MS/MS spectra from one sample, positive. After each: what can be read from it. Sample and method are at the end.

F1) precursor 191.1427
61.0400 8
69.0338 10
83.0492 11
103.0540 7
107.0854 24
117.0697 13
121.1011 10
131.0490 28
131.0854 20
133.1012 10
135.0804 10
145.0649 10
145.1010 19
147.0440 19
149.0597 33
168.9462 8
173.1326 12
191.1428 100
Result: Ion formula C13H19O+; adduct and structure open. It comes off at 2.1 min.
Fragment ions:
- 69.0338 C4H5O+
- 83.0492 C5H7O+
- 103.0540 C8H7+ loss of C5H12O
- 107.0854 C8H11+ loss of C5H8O
- 117.0697 C9H9+ loss of C4H10O
- 121.1011 C9H13+ loss of C4H6O
- 131.0854 C10H11+ loss of C3H8O
- 133.1012 C10H13+ loss of C3H6O
- 135.0804 C9H11O+ loss of C4H8
- 145.1010 C11H13+ loss of C2H6O
- 173.1326 C13H17+ loss of H2O
- 191.1428 precursor

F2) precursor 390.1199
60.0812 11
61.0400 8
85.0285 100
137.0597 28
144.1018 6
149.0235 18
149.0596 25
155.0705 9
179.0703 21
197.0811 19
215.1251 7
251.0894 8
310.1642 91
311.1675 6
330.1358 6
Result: Likely formula C16H23NO8S ([M+H]+, ion C16H24NO8S+). It comes off at 2.1 min.
Candidates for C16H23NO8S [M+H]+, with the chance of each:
- C[N+](C)(C)CC(CC(=O)[O-])OC(=O)CCc1cccc(OS(=O)(=O)O)c1 (in silico), p=0.16
- none of these, p=0.84
Fragment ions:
- 60.0812 C3H10N+
- 85.0285 C4H5O2+
- 137.0597 C8H9O2+
- 144.1018 C7H14NO2+
- 149.0235 C8H5O3+
- 149.0596 C9H9O2+
- 155.0705 C8H11O3+
- 179.0703 C10H11O3+
- 197.0811 C10H13O4+
- 310.1642 C16H24NO5+ loss of SO3

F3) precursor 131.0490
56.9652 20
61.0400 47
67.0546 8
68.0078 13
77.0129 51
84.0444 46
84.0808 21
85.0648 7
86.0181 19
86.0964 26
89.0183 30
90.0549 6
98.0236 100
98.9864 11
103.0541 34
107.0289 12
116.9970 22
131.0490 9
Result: Precursor loses CO to 103.0541. Low-mass fragments fit 103.0541 C8H7+, 84.0808 C5H10N+, 67.0546 C5H7+. It comes off at 2.1 min.

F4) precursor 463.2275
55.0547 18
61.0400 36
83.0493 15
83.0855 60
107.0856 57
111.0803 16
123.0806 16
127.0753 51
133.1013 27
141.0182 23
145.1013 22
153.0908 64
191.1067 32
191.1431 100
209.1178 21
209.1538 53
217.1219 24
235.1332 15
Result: Formula candidates: C20H35N2O10+, score 0.67. Assuming C20H35N2O10+: fragments: 235.1332 C14H19O3+, 217.1219 C14H17O2+, 209.1538 C13H21O2+, 209.1178 C12H17O3+, 191.1431 C13H19O+, 191.1067 C12H15O2+, 153.0908 C9H13O2+, 145.1013 C11H13+, 141.0182 C6H5O4+, 133.1013 C10H13+, 127.0753 C7H11O2+, 123.0806 C8H11O+, 111.0803 C7H11O+, 107.0856 C8H11+, 83.0855 C6H11+, 83.0493 C5H7O+, 55.0547 C4H7+. It comes off at 2.2 min.

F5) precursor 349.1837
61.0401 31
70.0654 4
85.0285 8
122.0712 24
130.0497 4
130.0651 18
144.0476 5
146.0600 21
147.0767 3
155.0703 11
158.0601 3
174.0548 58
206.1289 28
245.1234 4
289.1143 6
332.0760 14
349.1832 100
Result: Tentative composition C14H30NaO8+. This ion alone may not settle the call. It comes off at 2.2 min.

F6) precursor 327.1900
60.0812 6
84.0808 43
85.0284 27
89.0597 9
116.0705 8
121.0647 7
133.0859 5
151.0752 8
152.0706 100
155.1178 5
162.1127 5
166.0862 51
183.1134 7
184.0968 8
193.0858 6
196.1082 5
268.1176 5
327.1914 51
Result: Formula candidates: C16H27N2O5+, score 0.17. Low-mass fragments fit 162.1127 C7H16NO3+, 155.1178 C8H15N2O+, 152.0706 C8H10NO2+, 121.0647 C8H9O+, 116.0705 C5H10NO2+, 89.0597 C4H9O2+, 85.0284 C4H5O2+, 84.0808 C5H10N+, 60.0812 C3H10N+. It comes off at 2.2 min.

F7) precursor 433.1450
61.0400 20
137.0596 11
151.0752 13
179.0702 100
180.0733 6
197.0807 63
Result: Formula candidates: C17H25N2O11+, score 0.80. If right, neutral C17H24N2O11, [M+H]+. Assuming C17H25N2O11+: peaks explained: 197.0807 C10H13O4+, 179.0702 C10H11O3+, 151.0752 C9H11O2+, 137.0596 C8H9O2+. It comes off at 2.3 min.

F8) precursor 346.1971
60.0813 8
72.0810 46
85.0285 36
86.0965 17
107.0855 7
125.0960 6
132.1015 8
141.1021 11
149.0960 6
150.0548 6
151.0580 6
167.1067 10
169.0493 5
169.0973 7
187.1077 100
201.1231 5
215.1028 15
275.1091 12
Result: Tentatively Asp-Val-Leu, CC(C)CC(NC(=O)C(NC(=O)C(N)CC(=O)O)C(C)C)C(=O)O or a related isomer (C15H27N3O6, [M+H]+). It comes off at 2.3 min.
Fragment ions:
- 60.0813 C3H10N+
- 72.0810 C4H10N+
- 85.0285 C4H5O2+
- 86.0965 C5H12N+
- 107.0855 C8H11+
- 125.0960 C8H13O+
- 132.1015 C6H14NO2+
- 141.1021 C7H13N2O+
- 149.0960 C10H13O+
- 150.0548 C8H8NO2+
- 167.1067 C10H15O2+
- 169.0493 C8H9O4+
- 169.0973 C8H13N2O2+
- 187.1077 C8H15N2O3+
- 201.1231 C9H17N2O3+
- 215.1028 C9H15N2O4+

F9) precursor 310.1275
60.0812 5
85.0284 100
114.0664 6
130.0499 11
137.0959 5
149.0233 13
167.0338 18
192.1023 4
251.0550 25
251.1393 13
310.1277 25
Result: Likely formula C15H19NO6 ([M+H]+, ion C15H20NO6+). A better scan would help confirm this. It comes off at 2.3 min.
Candidates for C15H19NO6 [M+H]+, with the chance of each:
- C[N+](C)(C)CC(CC(=O)[O-])OC(=O)c1ccc2c(c1)OCO2 (in silico), p=0.14
- none of these, p=0.86
Fragment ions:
- 60.0812 C3H10N+
- 85.0284 C4H5O2+
- 130.0499 C5H8NO3+
- 137.0959 C9H13O+
- 149.0233 C8H5O3+
- 167.0338 C8H7O4+
- 192.1023 C11H14NO2+
- 251.0550 C12H11O6+ loss of C3H9N
- 310.1277 precursor

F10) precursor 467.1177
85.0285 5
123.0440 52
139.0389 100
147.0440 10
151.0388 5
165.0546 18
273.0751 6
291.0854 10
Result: Tentatively Epicatechin-7-glucuronide, O=C(O)C1OC(Oc2cc(O)c3c(c2)OC(c2ccc(O)c(O)c2)C(O)C3)C(O)C(O)C1O or a related isomer (C21H22O12, [M+H]+). Likely class: Flavonoids. It comes off at 2.3 min.
Candidates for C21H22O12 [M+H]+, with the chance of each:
- Epicatechin-7-glucuronide, O=C(O)C1OC(Oc2cc(O)c3c(c2)OC(c2ccc(O)c(O)c2)C(O)C3)C(O)C(O)C1O, p=0.10
- none of these, p=0.90
Fragment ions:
- 85.0285 C4H5O2+
- 123.0440 C7H7O2+
- 139.0389 C7H7O3+
- 147.0440 C9H7O2+
- 151.0388 C8H7O3+
- 165.0546 C9H9O3+
- 273.0751 C15H13O5+
- 291.0854 C15H15O6+

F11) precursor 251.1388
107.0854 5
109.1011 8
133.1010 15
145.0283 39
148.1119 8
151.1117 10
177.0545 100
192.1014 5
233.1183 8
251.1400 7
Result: Tentative composition C13H19N2O3+. It comes off at 2.4 min.
Candidates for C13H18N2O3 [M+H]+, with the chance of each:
- COc1cc(C=CC(=O)NCCCN)ccc1O, p=0.33
- none of these, p=0.67
Fragment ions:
- 107.0854 C8H11+
- 109.1011 C8H13+
- 133.1010 C10H13+
- 148.1119 C10H14N+
- 151.1117 C10H15O+
- 177.0545 C10H9O3+ loss of C3H10N2
- 192.1014 C11H14NO2+ loss of C2H5NO
- 251.1400 precursor

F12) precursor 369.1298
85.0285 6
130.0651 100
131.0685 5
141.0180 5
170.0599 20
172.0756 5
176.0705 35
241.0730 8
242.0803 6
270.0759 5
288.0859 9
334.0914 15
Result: Likely formula C16H17NO8 ([M+NH4]+, ion C16H21N2O8+). It comes off at 2.4 min.
Candidates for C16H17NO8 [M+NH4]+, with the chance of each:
- O=C(O)Cc1cn(C2OC(C(=O)O)C(O)C(O)C2O)c2ccccc12 (in silico), p=0.11
- none of these, p=0.89
Fragment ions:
- 85.0285 C4H5O2+
- 130.0651 C9H8N+
- 141.0180 C6H5O4+
- 170.0599 C11H8NO+
- 172.0756 C11H10NO+
- 176.0705 C10H10NO2+
- 242.0803 C14H12NO3+
- 270.0759 C15H12NO4+ loss of CH9NO4
- 288.0859 C15H14NO5+ loss of CH7NO3
- 334.0914 C16H16NO7+ loss of H2O + NH3

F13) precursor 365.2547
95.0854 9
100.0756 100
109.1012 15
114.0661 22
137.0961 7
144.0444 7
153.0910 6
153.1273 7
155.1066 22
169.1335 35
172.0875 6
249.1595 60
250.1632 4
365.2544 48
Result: Formula candidates: C19H33N4O3+, score 0.68. If right, neutral C19H32N4O3, [M+H]+. Assuming C19H33N4O3+: assigned ions: 249.1595 C14H21N2O2+, 172.0875 C10H10N3+, 169.1335 C9H17N2O+, 155.1066 C9H15O2+, 153.1273 C10H17O+, 153.0910 C9H13O2+, 144.0444 C9H6NO+, 137.0961 C9H13O+, 114.0661 C4H8N3O+, 109.1012 C8H13+, 100.0756 C5H10NO+, 95.0854 C7H11+. It comes off at 2.4 min.

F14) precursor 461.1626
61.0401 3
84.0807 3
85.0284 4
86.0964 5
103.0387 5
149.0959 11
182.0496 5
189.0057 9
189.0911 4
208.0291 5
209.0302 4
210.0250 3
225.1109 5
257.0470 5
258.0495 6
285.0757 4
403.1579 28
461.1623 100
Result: Low-mass fragments fit 149.0959 C10H13O+, 103.0387 C4H7O3+, 86.0964 C5H12N+, 85.0284 C4H5O2+, 84.0807 C5H10N+. It comes off at 2.5 min.

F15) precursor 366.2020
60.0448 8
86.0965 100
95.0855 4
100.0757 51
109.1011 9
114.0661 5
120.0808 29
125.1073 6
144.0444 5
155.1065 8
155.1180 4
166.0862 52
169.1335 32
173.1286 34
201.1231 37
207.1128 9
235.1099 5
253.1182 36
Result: Tentatively Leu-Ser-Phe, CC(C)CC(N)C(=O)NC(CO)C(=O)NC(Cc1ccccc1)C(=O)O or a related isomer (C18H27N3O5, [M+H]+). Likely class: Polypeptides. It comes off at 2.5 min.
Candidates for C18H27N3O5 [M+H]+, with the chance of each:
- Leu-Ser-Phe, CC(C)CC(N)C(=O)NC(CO)C(=O)NC(Cc1ccccc1)C(=O)O, p=0.32
- Ile-Ser-Phe, CCC(C)C(N)C(=O)NC(CO)C(=O)NC(Cc1ccccc1)C(=O)O, p=0.10
- none of these, p=0.58
Fragment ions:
- 60.0448 C2H6NO+
- 86.0965 C5H12N+
- 95.0855 C7H11+
- 100.0757 C5H10NO+
- 109.1011 C8H13+
- 114.0661 C4H8N3O+
- 120.0808 C8H10N+
- 125.1073 C7H13N2+
- 144.0444 C9H6NO+
- 155.1065 C9H15O2+
- 155.1180 C8H15N2O+
- 166.0862 C9H12NO2+
- 169.1335 C9H17N2O+
- 173.1286 C8H17N2O2+
- 201.1231 C9H17N2O3+
- 207.1128 C11H15N2O2+
- 253.1182 C12H17N2O4+

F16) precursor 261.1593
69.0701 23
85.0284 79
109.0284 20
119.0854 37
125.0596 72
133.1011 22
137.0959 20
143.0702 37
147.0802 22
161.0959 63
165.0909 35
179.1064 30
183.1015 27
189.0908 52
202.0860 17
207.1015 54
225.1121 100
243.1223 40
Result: Ion formula C15H21N2O2+; adduct and structure open. A better scan would help confirm this. It comes off at 2.6 min.
Fragment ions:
- 69.0701 C5H9+
- 85.0284 C4H5O2+
- 109.0284 C6H5O2+
- 119.0854 C9H11+
- 125.0596 C7H9O2+
- 133.1011 C10H13+
- 137.0959 C9H13O+
- 147.0802 C10H11O+
- 161.0959 C11H13O+
- 165.0909 C10H13O2+ loss of C5H8N2
- 179.1064 C11H15O2+ loss of C4H6N2
- 189.0908 C12H13O2+ loss of C3H8N2
- 202.0860 C12H12NO2+ loss of C3H9N

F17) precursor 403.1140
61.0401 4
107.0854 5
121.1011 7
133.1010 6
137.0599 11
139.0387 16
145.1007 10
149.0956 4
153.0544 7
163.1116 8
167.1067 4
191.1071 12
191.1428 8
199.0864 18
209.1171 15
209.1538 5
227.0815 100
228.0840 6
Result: Formula candidates: C19H19N2O8+, score 0.44. Precursor loses C6H8O6 to 227.0815. Low-mass fragments fit 163.1116 C11H15O+, 153.0544 C8H9O3+, 145.1007 C11H13+, 139.0387 C7H7O3+, 137.0599 C8H9O2+, 133.1010 C10H13+, 121.1011 C9H13+, 107.0854 C8H11+. It comes off at 2.6 min.

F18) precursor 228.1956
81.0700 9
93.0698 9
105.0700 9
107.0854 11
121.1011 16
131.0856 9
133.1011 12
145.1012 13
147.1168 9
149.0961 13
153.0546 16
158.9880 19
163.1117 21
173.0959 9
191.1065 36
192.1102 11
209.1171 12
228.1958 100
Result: Tentative composition C13H26NO2+. Much of the strong signal is not assigned to this ion. It comes off at 2.6 min.

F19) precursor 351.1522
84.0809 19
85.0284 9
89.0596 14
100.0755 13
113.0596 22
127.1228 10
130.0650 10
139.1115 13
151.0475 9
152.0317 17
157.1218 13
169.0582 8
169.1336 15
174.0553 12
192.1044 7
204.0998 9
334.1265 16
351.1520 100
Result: Formula candidates: C15H24N2NaO6+, score 0.44. Precursor loses NH3 to 334.1265. Low-mass fragments fit 169.1336 C9H17N2O+, 139.1115 C9H15O+, 130.0650 C9H8N+, 127.1228 C7H15N2+, 113.0596 C6H9O2+, 100.0755 C5H10NO+, 89.0596 C4H9O2+, 85.0284 C4H5O2+, 84.0809 C5H10N+. It comes off at 2.7 min.

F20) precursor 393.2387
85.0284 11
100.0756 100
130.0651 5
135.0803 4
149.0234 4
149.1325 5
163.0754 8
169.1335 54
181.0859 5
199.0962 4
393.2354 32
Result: Tentative composition C21H33N2O5+. This ion alone may not settle the call. It comes off at 2.7 min.
Fragment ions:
- 85.0284 C4H5O2+
- 100.0756 C5H10NO+
- 130.0651 C9H8N+
- 135.0803 C9H11O+
- 149.0234 C8H5O3+
- 149.1325 C11H17+
- 163.0754 C10H11O2+
- 169.1335 C9H17N2O+
- 181.0859 C10H13O3+
- 199.0962 C10H15O4+
- 393.2354 precursor

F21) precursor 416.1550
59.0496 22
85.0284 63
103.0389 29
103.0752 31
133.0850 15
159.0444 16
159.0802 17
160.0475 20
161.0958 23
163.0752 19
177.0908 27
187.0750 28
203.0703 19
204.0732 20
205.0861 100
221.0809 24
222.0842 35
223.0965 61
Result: Likely formula C18H22O10 ([M+NH4]+, ion C18H26NO10+). It comes off at 2.8 min.
Fragment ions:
- 59.0496 C3H7O+
- 85.0284 C4H5O2+
- 103.0389 C4H7O3+
- 103.0752 C5H11O2+
- 133.0850 C6H13O3+
- 159.0444 C10H7O2+
- 159.0802 C11H11O+
- 161.0958 C11H13O+
- 163.0752 C10H11O2+
- 177.0908 C11H13O2+
- 187.0750 C12H11O2+
- 203.0703 C12H11O3+
- 205.0861 C12H13O3+
- 221.0809 C12H13O4+
- 223.0965 C12H15O4+

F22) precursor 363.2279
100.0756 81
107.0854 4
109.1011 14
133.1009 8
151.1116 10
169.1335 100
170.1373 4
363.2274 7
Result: Formula candidates: C20H31N2O4+, score 0.74. If right, neutral C20H30N2O4, [M+H]+. Assuming C20H31N2O4+: fragments: 169.1335 C9H17N2O+, 151.1116 C10H15O+, 133.1009 C10H13+, 109.1011 C8H13+, 107.0854 C8H11+, 100.0756 C5H10NO+. It comes off at 2.8 min.

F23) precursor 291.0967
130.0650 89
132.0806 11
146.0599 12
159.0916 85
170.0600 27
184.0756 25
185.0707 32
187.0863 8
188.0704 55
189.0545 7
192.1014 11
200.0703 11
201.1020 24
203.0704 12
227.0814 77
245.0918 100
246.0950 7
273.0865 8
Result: [M+H]+ of C14H14N2O5; best candidate, uncertain: Malonyltryptophan, O=C(O)CC(=O)NC(Cc1c[nH]c2ccccc12)C(=O)O. Likely class: Carboxylic acids and derivatives. It comes off at 2.8 min.
Candidates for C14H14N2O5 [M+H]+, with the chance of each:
- Malonyltryptophan, O=C(O)CC(=O)NC(Cc1c[nH]c2ccccc12)C(=O)O, p=0.66
- none of these, p=0.34
Fragment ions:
- 130.0650 C9H8N+
- 132.0806 C9H10N+
- 146.0599 C9H8NO+
- 159.0916 C10H11N2+
- 170.0600 C11H8NO+
- 184.0756 C12H10NO+
- 185.0707 C11H9N2O+
- 187.0863 C11H11N2O+
- 188.0704 C11H10NO2+
- 189.0545 C11H9O3+
- 192.1014 C11H14NO2+ loss of C3HNO3
- 200.0703 C12H10NO2+ loss of C2H5NO3
- 201.1020 C12H13N2O+ loss of C2H2O4
- 203.0704 C12H11O3+ loss of C2H4N2O2
- 227.0814 C13H11N2O2+ loss of CH2O2 + H2O
- 245.0918 C13H13N2O3+ loss of CH2O2
- 273.0865 C14H13N2O4+ loss of H2O

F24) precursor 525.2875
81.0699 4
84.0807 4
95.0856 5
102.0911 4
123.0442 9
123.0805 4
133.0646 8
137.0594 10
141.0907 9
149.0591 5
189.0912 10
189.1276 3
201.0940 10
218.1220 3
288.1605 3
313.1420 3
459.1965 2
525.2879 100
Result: Low-mass fragments fit 141.0907 C8H13O2+, 123.0805 C8H11O+, 123.0442 C7H7O2+, 102.0911 C5H12NO+, 95.0856 C7H11+, 84.0807 C5H10N+, 81.0699 C6H9+. It comes off at 2.9 min.

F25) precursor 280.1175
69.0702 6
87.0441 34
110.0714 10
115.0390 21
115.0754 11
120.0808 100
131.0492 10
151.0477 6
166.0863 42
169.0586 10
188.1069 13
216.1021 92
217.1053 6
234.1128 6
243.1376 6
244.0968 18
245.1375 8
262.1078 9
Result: [M+H]+ of C14H17NO5; best candidate, uncertain: 5-[[(1S)-1-carboxy-2-phenylethyl]amino]-5-oxopentanoic acid, O=C(O)CCCC(=O)NC(Cc1ccccc1)C(=O)O. Likely class: Carboxylic acids and derivatives. It comes off at 2.9 min.
Candidates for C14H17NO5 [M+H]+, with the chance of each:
- 5-[[(1S)-1-carboxy-2-phenylethyl]amino]-5-oxopentanoic acid, O=C(O)CCCC(=O)NC(Cc1ccccc1)C(=O)O, p=0.60
- none of these, p=0.40
Fragment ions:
- 69.0702 C5H9+
- 87.0441 C4H7O2+
- 115.0390 C5H7O3+
- 115.0754 C6H11O2+
- 120.0808 C8H10N+
- 131.0492 C9H7O+
- 166.0863 C9H12NO2+
- 188.1069 C12H14NO+ loss of C2H4O4
- 216.1021 C13H14NO2+ loss of CH2O2 + H2O
- 234.1128 C13H16NO3+ loss of CH2O2
- 244.0968 C14H14NO3+ loss of 2 H2O
- 262.1078 C14H16NO4+ loss of H2O

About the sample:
Species: Homo sapiens
Mass spectrometer: Q Exactive
This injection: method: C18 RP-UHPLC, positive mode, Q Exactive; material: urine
Study: IIN - Seed Urine Data
Keywords: Urine, Diabetes, Human
Repository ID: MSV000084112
